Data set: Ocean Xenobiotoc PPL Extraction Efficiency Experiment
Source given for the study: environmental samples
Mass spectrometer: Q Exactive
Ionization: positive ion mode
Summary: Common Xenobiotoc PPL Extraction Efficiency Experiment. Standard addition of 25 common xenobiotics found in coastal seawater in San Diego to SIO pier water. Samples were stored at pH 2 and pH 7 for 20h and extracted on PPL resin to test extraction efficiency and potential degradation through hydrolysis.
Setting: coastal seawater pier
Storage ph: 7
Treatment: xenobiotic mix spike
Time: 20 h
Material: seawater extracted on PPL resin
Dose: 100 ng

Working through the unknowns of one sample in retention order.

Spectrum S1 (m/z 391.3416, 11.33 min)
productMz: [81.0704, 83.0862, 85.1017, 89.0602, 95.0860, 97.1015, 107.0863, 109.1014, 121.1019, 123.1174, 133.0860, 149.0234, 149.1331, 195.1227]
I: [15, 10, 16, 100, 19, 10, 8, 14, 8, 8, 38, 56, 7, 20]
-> Tentatively 2-[2-[2-(2-tetradecoxyethoxy)ethoxy]ethoxy]ethanol, CCCCCCCCCCCCCCOCCOCCOCCOCCO or a related isomer (C22H46O5, [M+H]+). Likely class: Organooxygen compounds. Estimated probability 0.66.
Fragment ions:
195.1227 C8H19O5+
149.1331 C11H17+
123.1174 C9H15+
109.1014 C8H13+
107.0863 C8H11+
97.1015 C7H13+
95.0860 C7H11+
85.1017 C6H13+
83.0862 C6H11+
81.0704 C6H9+
Structure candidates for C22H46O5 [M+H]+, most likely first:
2-[2-[2-(2-tetradecoxyethoxy)ethoxy]ethoxy]ethanol, CCCCCCCCCCCCCCOCCOCCOCCOCCO: 0.66
something else: 0.34

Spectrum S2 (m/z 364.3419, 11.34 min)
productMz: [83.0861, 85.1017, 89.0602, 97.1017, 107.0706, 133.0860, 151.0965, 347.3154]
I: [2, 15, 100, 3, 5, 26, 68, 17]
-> Tentatively 2-[2-(2-tetradecoxyethoxy)ethoxy]ethanol, CCCCCCCCCCCCCCOCCOCCOCCO or a related isomer (C20H42O4, [M+NH4]+). Likely class: Organooxygen compounds. Estimated probability 0.61.
Fragment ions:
151.0965 C6H15O4+
107.0706 C4H11O3+
85.1017 C6H13+
Structure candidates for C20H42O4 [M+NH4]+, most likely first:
2-[2-(2-tetradecoxyethoxy)ethoxy]ethanol, CCCCCCCCCCCCCCOCCOCCOCCO: 0.61
something else: 0.39

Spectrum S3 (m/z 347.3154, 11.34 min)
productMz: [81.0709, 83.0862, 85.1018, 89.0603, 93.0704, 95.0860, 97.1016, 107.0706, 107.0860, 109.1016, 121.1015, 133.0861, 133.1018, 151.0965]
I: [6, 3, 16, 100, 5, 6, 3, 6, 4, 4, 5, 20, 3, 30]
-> [M+H]+ of C20H42O4; probably 2-[2-(2-tetradecoxyethoxy)ethoxy]ethanol, CCCCCCCCCCCCCCOCCOCCOCCO or a near isomer. Likely class: Organooxygen compounds. Estimated probability 0.71.
Fragment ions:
151.0965 C6H15O4+
109.1016 C8H13+
107.0706 C4H11O3+
95.0860 C7H11+
93.0704 C7H9+
85.1018 C6H13+
81.0709 C6H9+
Structure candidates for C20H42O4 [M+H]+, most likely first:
2-[2-(2-tetradecoxyethoxy)ethoxy]ethanol, CCCCCCCCCCCCCCOCCOCCOCCO: 0.71
something else: 0.29

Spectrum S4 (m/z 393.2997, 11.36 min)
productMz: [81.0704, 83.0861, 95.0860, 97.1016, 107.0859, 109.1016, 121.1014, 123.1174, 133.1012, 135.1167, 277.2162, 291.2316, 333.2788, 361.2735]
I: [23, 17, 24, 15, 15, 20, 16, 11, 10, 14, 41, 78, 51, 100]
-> Composition C24H41O4+; not identified further. Estimated probability 1.00.
Fragment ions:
333.2788 C22H37O2+ (loss of C2H4O2)
291.2316 C19H31O2+
277.2162 C18H29O2+
135.1167 C10H15+
123.1174 C9H15+
109.1016 C8H13+
107.0859 C8H11+
97.1016 C7H13+
95.0860 C7H11+
83.0861 C6H11+
81.0704 C6H9+

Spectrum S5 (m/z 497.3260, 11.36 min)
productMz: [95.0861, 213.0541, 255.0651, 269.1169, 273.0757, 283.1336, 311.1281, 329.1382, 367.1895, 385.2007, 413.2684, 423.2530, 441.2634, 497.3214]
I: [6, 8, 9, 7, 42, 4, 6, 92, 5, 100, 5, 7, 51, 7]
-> Ion C31H45O5+, likely [M+H]+ of C31H44O5; structure open.

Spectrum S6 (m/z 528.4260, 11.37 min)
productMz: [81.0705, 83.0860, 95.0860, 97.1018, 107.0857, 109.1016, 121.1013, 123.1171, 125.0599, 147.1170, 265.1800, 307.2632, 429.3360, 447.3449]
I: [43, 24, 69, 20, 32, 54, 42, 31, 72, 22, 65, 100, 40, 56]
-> Ion C30H58NO6+, likely [M+NH4]+ of C30H54O6; structure open. This scan alone may not settle the call. Estimated probability 0.86.
Fragment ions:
307.2632 C20H35O2+
265.1800 C16H25O3+
147.1170 C11H15+
125.0599 C7H9O2+
123.1171 C9H15+
109.1016 C8H13+
107.0857 C8H11+
97.1018 C7H13+
95.0860 C7H11+
83.0860 C6H11+
81.0705 C6H9+

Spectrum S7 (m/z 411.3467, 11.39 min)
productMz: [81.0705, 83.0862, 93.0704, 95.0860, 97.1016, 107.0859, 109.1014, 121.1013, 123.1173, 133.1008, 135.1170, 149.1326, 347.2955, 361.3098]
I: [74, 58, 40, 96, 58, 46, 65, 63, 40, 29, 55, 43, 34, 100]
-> Ion C25H47O4+, likely [M+H]+ of C25H46O4; structure open. Estimated probability 0.88.
Fragment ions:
347.2955 C23H39O2+ (loss of C2H8O2)
149.1326 C11H17+
135.1170 C10H15+
123.1173 C9H15+
109.1014 C8H13+
107.0859 C8H11+
97.1016 C7H13+
95.0860 C7H11+
93.0704 C7H9+
83.0862 C6H11+
81.0705 C6H9+

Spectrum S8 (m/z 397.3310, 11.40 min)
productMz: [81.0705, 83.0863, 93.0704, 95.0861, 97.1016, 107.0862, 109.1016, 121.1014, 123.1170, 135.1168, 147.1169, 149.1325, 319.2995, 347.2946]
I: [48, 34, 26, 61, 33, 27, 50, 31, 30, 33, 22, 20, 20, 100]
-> Ion C24H45O4+, likely [M+H]+ of C24H44O4; structure open. Likely class: Fatty Acyls. Estimated probability 0.85.
Fragment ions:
347.2946 C23H39O2+ (loss of CH6O2)
319.2995 C22H39O+ (loss of C2H6O3)
149.1325 C11H17+
147.1169 C11H15+
135.1168 C10H15+
123.1170 C9H15+
109.1016 C8H13+
107.0862 C8H11+
97.1016 C7H13+
95.0861 C7H11+
93.0704 C7H9+
83.0863 C6H11+
81.0705 C6H9+

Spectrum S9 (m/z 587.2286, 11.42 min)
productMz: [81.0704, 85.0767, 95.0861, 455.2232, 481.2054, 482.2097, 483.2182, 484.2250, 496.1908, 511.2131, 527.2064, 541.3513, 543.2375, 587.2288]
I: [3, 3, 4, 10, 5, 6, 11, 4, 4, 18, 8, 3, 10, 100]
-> Ion C35H31N4O5+, likely [M+H]+ of C35H30N4O5; structure open.

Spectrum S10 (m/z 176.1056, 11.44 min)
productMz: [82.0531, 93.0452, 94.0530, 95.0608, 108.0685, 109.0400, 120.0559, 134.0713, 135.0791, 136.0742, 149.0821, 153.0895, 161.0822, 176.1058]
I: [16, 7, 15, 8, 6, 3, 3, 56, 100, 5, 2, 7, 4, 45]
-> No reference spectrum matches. Formula: undetermined. Small ions: 134.0713 C7H8N3+.

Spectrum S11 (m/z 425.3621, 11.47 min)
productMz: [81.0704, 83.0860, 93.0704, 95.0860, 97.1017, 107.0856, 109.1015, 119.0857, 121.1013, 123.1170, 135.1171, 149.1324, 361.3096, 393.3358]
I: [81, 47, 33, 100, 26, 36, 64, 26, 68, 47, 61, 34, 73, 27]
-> Tentatively dimethyl tetracos-12-enedioate, COC(=O)CCCCCCCCCCC=CCCCCCCCCCCC(=O)OC or a related isomer (C26H48O4, [M+H]+). Likely class: Fatty Acyls. Estimated probability 0.51.
Fragment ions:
149.1324 C11H17+
135.1171 C10H15+
123.1170 C9H15+
119.0857 C9H11+
109.1015 C8H13+
107.0856 C8H11+
97.1017 C7H13+
95.0860 C7H11+
93.0704 C7H9+
83.0860 C6H11+
81.0704 C6H9+
Structure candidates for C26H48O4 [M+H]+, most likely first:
dimethyl tetracos-12-enedioate, COC(=O)CCCCCCCCCCC=CCCCCCCCCCCC(=O)OC: 0.35
something else: 0.65

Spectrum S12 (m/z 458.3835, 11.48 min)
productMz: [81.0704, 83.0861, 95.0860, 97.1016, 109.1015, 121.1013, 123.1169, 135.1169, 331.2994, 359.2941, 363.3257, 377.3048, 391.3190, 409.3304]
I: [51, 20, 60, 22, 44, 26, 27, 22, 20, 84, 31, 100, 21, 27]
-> Ion C26H52NO5+, likely [M+NH4]+ of C26H48O5; structure open. Estimated probability 0.99.
Fragment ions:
363.3257 C24H43O2+ (loss of C2H9NO3)
135.1169 C10H15+
123.1169 C9H15+
109.1015 C8H13+
97.1016 C7H13+
95.0860 C7H11+
83.0861 C6H11+
81.0704 C6H9+

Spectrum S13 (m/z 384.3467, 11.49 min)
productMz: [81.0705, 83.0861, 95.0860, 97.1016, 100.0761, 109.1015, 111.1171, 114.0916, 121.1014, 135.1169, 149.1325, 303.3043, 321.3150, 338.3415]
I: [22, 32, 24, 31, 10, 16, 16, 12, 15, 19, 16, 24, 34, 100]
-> Ion C23H46NO3+, likely [M+H]+ of C23H45NO3; structure open. Estimated probability 0.98.
Fragment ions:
321.3150 C22H41O+ (loss of CH5NO2)
149.1325 C11H17+
135.1169 C10H15+
114.0916 C6H12NO+
111.1171 C8H15+
109.1015 C8H13+
100.0761 C5H10NO+
97.1016 C7H13+
95.0860 C7H11+
83.0861 C6H11+
81.0705 C6H9+
Structure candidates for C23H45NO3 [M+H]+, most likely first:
23-amino-23-oxotricosanoic acid, NC(=O)CCCCCCCCCCCCCCCCCCCCCC(=O)O: 0.14
something else: 0.86

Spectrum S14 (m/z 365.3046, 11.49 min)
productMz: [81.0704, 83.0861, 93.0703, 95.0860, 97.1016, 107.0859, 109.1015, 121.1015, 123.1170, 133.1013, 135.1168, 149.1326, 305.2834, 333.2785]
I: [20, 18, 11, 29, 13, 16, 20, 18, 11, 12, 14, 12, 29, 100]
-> Composition C23H41O3+; not identified further. Estimated probability 1.00.
Fragment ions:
149.1326 C11H17+
135.1168 C10H15+
123.1170 C9H15+
109.1015 C8H13+
107.0859 C8H11+
97.1016 C7H13+
95.0860 C7H11+
93.0703 C7H9+
83.0861 C6H11+
81.0704 C6H9+

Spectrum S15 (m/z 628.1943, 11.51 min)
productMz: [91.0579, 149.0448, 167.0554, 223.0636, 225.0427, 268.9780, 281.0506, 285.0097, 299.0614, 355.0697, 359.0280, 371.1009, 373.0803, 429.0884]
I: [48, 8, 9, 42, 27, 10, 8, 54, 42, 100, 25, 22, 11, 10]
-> Reads as siloxane background ion. Estimated probability 0.95.

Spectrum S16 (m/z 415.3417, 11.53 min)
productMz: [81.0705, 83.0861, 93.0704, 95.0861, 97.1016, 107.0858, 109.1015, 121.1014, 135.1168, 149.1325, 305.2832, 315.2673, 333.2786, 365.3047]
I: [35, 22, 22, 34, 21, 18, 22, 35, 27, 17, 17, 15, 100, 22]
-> Ion C24H47O5+, likely [M+H]+ of C24H46O5; structure open. Estimated probability 0.98.
Fragment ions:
149.1325 C11H17+
135.1168 C10H15+
109.1015 C8H13+
107.0858 C8H11+
97.1016 C7H13+
95.0861 C7H11+
93.0704 C7H9+
83.0861 C6H11+
81.0705 C6H9+

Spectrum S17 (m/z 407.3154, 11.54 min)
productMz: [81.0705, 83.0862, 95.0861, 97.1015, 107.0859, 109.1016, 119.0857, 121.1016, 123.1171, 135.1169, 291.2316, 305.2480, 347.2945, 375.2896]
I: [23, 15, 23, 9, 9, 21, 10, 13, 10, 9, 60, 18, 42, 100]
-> Ion formula probably C25H43O4+. Estimated probability 0.90.
Fragment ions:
375.2896 C24H39O3+ (loss of CH4O)
347.2945 C23H39O2+ (loss of C2H4O2)
305.2480 C20H33O2+
291.2316 C19H31O2+
135.1169 C10H15+
123.1171 C9H15+
119.0857 C9H11+
109.1016 C8H13+
107.0859 C8H11+
97.1015 C7H13+
95.0861 C7H11+
83.0862 C6H11+
81.0705 C6H9+

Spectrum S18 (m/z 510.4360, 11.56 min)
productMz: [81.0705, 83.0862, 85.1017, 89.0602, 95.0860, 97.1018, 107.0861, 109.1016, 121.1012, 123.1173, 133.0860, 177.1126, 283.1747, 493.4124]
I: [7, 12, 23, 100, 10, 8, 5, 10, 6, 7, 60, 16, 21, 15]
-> Tentatively CCCCCCCCCCCCCCCOCCOCCOCCOCCOCCOCCO or a related isomer (C27H56O7, [M+NH4]+). Likely class: Organooxygen compounds. Estimated probability 0.51.
Fragment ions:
493.4124 C27H57O7+ (loss of NH3)
123.1173 C9H15+
109.1016 C8H13+
107.0861 C8H11+
97.1018 C7H13+
95.0860 C7H11+
85.1017 C6H13+
83.0862 C6H11+
81.0705 C6H9+
Structure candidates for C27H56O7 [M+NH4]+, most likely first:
CCCCCCCCCCCCCCCOCCOCCOCCOCCOCCOCCO: 0.51
something else: 0.49

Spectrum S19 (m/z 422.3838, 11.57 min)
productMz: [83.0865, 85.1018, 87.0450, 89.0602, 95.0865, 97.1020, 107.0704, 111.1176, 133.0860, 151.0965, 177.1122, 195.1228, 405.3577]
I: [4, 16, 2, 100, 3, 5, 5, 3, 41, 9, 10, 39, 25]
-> Tentatively 2-[2-[2-(2-pentadecoxyethoxy)ethoxy]ethoxy]ethanol, CCCCCCCCCCCCCCCOCCOCCOCCOCCO or a related isomer (C23H48O5, [M+NH4]+). Likely class: Organooxygen compounds. Estimated probability 0.52.
Fragment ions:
405.3577 C23H49O5+ (loss of NH3)
195.1228 C8H19O5+
151.0965 C6H15O4+
107.0704 C4H11O3+
97.1020 C7H13+
85.1018 C6H13+
Structure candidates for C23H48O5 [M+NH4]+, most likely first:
2-[2-[2-(2-pentadecoxyethoxy)ethoxy]ethoxy]ethanol, CCCCCCCCCCCCCCCOCCOCCOCCOCCO: 0.52
something else: 0.48

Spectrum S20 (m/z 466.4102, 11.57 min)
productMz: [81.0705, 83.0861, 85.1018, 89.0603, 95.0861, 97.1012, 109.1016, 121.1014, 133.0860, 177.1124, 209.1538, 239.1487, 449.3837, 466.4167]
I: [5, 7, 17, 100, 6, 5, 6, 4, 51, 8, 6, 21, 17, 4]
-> Tentatively CCCCCCCCCCCCCCCOCCOCCOCCOCCOCCO or a related isomer (C25H52O6, [M+NH4]+). Estimated probability 0.52.
Fragment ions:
466.4167 precursor
449.3837 C25H53O6+ (loss of NH3)
239.1487 C10H23O6+
209.1538 C13H21O2+
109.1016 C8H13+
97.1012 C7H13+
95.0861 C7H11+
85.1018 C6H13+
83.0861 C6H11+
81.0705 C6H9+
Structure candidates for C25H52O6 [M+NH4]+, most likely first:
CCCCCCCCCCCCCCCOCCOCCOCCOCCOCCO: 0.52
something else: 0.48

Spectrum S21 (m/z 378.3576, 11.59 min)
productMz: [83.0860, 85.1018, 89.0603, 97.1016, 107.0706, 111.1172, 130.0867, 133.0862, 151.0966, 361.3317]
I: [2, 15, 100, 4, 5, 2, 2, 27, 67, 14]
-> Tentatively 2-[2-(2-pentadecoxyethoxy)ethoxy]ethanol, CCCCCCCCCCCCCCCOCCOCCOCCO or a related isomer (C21H44O4, [M+NH4]+). Likely class: Organooxygen compounds. Estimated probability 0.66.
Fragment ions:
361.3317 C21H45O4+ (loss of NH3)
151.0966 C6H15O4+
107.0706 C4H11O3+
85.1018 C6H13+
Structure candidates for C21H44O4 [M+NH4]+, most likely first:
2-[2-(2-pentadecoxyethoxy)ethoxy]ethanol, CCCCCCCCCCCCCCCOCCOCCOCCO: 0.66
something else: 0.34

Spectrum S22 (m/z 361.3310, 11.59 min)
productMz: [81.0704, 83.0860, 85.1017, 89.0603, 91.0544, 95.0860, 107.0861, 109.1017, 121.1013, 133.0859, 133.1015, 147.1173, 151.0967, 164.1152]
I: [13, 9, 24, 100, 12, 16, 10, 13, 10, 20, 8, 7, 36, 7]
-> [M+H]+ of C21H44O4; probably 2-[2-(2-pentadecoxyethoxy)ethoxy]ethanol, CCCCCCCCCCCCCCCOCCOCCOCCO or a near isomer. Estimated probability 0.70.
Fragment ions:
151.0967 C6H15O4+
147.1173 C11H15+
109.1017 C8H13+
107.0861 C8H11+
95.0860 C7H11+
91.0544 C7H7+
85.1017 C6H13+
83.0860 C6H11+
81.0704 C6H9+
Structure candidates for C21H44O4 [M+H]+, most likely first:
2-[2-(2-pentadecoxyethoxy)ethoxy]ethanol, CCCCCCCCCCCCCCCOCCOCCOCCO: 0.70
something else: 0.30

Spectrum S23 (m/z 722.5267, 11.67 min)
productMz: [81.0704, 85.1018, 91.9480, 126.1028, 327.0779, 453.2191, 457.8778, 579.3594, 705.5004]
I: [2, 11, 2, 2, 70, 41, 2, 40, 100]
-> Ion formula probably C45H73NO4P+. Estimated probability 0.51.
Fragment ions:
705.5004 C45H70O4P+ (loss of NH3)
453.2191 C27H34O4P+
327.0779 C18H16O4P+
85.1018 C6H13+
Structure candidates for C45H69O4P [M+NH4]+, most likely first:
tris(4-nonylphenyl) phosphate, CCCCCCCCCc1ccc(OP(=O)(Oc2ccc(CCCCCCCCC)cc2)Oc2ccc(CCCCCCCCC)cc2)cc1: 0.20
tris(2-nonylphenyl) phosphate, CCCCCCCCCc1ccccc1OP(=O)(Oc1ccccc1CCCCCCCCC)Oc1ccccc1CCCCCCCCC: 0.05
(3-nonylphenyl) bis(4-nonylphenyl) phosphate, CCCCCCCCCc1ccc(OP(=O)(Oc2ccc(CCCCCCCCC)cc2)Oc2cccc(CCCCCCCCC)c2)cc1: 0.03
CC(C)CCCCCCc1ccc(OP(=O)(Oc2ccc(CCCCCCC(C)C)cc2)Oc2ccc(CCCCCCC(C)C)cc2)cc1 (in silico): 0.03
something else: 0.69

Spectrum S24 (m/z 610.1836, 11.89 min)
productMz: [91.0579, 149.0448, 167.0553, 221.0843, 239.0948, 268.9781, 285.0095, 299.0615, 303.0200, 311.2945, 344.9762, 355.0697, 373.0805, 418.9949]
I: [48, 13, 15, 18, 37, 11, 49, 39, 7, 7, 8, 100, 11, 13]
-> Reads as siloxane background ion. Estimated probability 0.95.

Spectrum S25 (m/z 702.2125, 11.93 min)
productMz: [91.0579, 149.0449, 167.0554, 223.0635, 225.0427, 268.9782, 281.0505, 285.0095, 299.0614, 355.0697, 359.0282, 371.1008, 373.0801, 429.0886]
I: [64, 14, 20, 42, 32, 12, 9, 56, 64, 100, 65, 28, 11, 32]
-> Reads as siloxane background ion. Estimated probability 0.95.

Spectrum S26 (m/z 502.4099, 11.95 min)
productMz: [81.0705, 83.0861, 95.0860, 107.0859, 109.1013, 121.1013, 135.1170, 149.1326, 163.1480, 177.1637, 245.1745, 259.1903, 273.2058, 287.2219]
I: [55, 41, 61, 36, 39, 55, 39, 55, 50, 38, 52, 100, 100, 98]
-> Ion C28H56NO6+, likely [M+NH4]+ of C28H52O6; structure open. Estimated probability 0.89.
Fragment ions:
287.2219 C16H31O4+
273.2058 C15H29O4+
259.1903 C14H27O4+
245.1745 C13H25O4+
177.1637 C13H21+
163.1480 C12H19+
149.1326 C11H17+
135.1170 C10H15+
109.1013 C8H13+
107.0859 C8H11+
95.0860 C7H11+
83.0861 C6H11+
81.0705 C6H9+

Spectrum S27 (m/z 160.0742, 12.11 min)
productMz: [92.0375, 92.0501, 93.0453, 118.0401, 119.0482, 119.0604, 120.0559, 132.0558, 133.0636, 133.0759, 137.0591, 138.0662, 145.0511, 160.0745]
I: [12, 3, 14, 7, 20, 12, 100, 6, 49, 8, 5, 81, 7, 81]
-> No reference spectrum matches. Formula: undetermined. Neutral losses: HCN to 133.0636. Small ions: 145.0511 C7H5N4+, 132.0558 C7H6N3+, 120.0559 C6H6N3+, 119.0604 C7H7N2+, 118.0401 C6H4N3+, 93.0453 C5H5N2+.

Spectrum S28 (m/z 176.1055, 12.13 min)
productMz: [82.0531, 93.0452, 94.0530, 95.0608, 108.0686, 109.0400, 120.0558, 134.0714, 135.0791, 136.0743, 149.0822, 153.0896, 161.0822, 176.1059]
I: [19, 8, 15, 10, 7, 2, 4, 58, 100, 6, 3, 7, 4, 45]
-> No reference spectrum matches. Formula: undetermined. Small ions: 134.0714 C7H8N3+.

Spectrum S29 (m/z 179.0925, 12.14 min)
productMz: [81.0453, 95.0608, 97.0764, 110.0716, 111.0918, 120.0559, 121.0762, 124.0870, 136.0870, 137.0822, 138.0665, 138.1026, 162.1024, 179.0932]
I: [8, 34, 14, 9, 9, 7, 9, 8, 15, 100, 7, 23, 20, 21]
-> Ion C8H11N4O+, likely [M+H]+ of C8H10N4O; structure open. Estimated probability 0.81.
Fragment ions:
179.0932 precursor
138.0665 C6H8N3O+ (loss of C2H3N)
137.0822 C6H9N4+ (loss of C2H2O)
136.0870 C7H10N3+ (loss of HNCO)
124.0870 C6H10N3+ (loss of C2HNO)
121.0762 C7H9N2+ (loss of CH2N2O)
120.0559 C6H6N3+ (loss of C2H5NO)
111.0918 C6H11N2+ (loss of C2N2O)
110.0716 C5H8N3+ (loss of C3H3NO)
97.0764 C5H9N2+ (loss of C3H2N2O)
95.0608 C5H7N2+ (loss of C3H4N2O)
81.0453 C4H5N2+ (loss of C4H6N2O)
